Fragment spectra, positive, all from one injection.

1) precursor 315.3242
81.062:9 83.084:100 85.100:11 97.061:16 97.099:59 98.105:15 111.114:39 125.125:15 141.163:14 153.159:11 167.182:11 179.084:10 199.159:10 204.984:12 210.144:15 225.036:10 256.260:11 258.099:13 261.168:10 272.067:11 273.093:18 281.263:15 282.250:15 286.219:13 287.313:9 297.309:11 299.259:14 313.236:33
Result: Fragments with one fitting formula: 141.163 C10H21+, 83.084 C6H11+. Observed at 10.1 min.

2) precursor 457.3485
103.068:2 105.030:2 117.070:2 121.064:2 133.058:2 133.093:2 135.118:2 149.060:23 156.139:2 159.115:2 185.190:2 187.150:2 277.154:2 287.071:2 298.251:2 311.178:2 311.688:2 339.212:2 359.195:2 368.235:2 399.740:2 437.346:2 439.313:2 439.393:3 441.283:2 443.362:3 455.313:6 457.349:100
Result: Best ion formula, uncertain: C24H50NaO6+. Another ion of the same compound would help confirm this. Observed at 10.1 min.

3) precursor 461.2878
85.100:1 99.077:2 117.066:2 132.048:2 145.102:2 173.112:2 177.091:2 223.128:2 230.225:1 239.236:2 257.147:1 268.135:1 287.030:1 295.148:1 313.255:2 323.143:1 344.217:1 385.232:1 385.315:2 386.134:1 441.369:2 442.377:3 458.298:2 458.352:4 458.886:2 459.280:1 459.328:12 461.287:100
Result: Fragments with one fitting formula: 85.100 C6H13+. Observed at 10.1 min.

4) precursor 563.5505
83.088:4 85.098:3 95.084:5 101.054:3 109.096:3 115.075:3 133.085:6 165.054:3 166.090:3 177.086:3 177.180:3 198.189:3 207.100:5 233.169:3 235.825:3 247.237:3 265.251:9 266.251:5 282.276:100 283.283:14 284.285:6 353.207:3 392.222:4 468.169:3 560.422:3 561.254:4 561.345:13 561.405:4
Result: Best ion formula, uncertain: C36H71N2O2+. Estimated probability 0.59. Observed at 10.1 min.

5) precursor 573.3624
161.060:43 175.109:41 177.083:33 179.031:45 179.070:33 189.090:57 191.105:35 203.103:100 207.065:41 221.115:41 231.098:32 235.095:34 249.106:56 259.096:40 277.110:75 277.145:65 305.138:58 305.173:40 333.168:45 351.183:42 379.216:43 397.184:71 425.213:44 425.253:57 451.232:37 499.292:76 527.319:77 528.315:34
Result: Precursor loses C2H6O to 527.319. Observed at 10.1 min.

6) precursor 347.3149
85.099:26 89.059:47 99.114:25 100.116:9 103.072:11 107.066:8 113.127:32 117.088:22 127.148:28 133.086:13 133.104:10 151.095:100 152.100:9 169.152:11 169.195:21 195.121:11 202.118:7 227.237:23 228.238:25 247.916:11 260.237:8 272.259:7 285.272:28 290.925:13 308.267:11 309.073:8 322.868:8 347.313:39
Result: C20H43O4+; most likely C20H42O4 as [M+H]+. No structure assigned. Observed at 10.0 min.

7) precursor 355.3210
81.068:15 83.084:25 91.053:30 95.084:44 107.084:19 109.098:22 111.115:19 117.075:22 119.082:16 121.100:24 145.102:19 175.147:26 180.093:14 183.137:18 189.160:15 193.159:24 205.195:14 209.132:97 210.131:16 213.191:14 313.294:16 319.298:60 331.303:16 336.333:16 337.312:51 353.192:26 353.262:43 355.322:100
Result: Precursor loses 2 H2O to 319.298. Fragments with one fitting formula: 121.100 C9H13+, 107.084 C8H11+, 91.053 C7H7+, 83.084 C6H11+. Commonly read as 91.053 (benzyl or tropylium), though other structures fit. Observed at 10.1 min.

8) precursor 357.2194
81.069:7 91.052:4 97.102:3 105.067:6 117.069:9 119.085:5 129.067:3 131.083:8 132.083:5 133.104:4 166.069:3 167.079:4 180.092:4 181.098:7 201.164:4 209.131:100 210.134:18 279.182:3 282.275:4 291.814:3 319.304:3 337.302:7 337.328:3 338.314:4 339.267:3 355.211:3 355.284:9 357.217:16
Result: Best ion formula, uncertain: C26H29O+. A better scan would help confirm this. Estimated probability 0.84. Observed at 10.1 min.

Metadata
Source given for the study: Sediment community
MS platform: maXis
Sample metadata: material: sediment extract; method: maXis; extract: ethyl acetate
Study: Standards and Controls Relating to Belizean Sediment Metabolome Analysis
